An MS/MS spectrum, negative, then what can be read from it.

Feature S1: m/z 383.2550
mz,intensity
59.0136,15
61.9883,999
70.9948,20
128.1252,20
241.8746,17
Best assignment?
Tentative composition C20H35N2O5-. Estimated probability 0.86. CE 27.5.

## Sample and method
Source given for the study: Sagittaria trifolia
Acquired on: Q Exactive
Project: Reference metabolome of Sagittaria trifolia, several tissues, redundant spectra removed
